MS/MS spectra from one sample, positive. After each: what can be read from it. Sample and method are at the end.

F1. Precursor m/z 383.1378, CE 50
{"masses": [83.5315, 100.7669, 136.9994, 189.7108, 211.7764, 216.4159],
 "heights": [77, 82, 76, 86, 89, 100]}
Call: Tentative composition C16H23N4O5S+. A better scan would help confirm this. Some main peaks are unassigned, so the spectrum may be mixed. Elutes at 340 s.

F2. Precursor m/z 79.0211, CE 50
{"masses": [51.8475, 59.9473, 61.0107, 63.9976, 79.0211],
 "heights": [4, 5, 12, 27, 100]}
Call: [M+H]+ of C2H6OS; probably Dimethyl sulfoxide, C[S+](C)[O-] or a near isomer. Elutes at 341 s.
Candidates for C2H6OS [M+H]+, with the chance of each: Dimethyl sulfoxide, C[S+](C)[O-] (39%); 2-Mercaptoethanol, OCCS (9%); 1-sulfanylethanol, CC(O)S (4%); something else (48%)
Peak assignments: 79.0211 = C2H7OS+ precursor; 61.0107 = C2H5S+

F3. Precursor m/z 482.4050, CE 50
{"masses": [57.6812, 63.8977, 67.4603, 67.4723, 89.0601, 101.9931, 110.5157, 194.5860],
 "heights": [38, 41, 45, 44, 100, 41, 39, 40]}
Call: Tentative composition C25H56NO7+. A better scan would help confirm this. Some main peaks are unassigned, so the spectrum may be mixed. Elutes at 340 s.

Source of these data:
Organism or sample type: Homo sapiens (uninfected)
Mass spectrometer: Thermo Orbitrap Exploris 240
Dose: 41 µM
Material: red blood cells
Health: uninfected
Time: 12 h
Run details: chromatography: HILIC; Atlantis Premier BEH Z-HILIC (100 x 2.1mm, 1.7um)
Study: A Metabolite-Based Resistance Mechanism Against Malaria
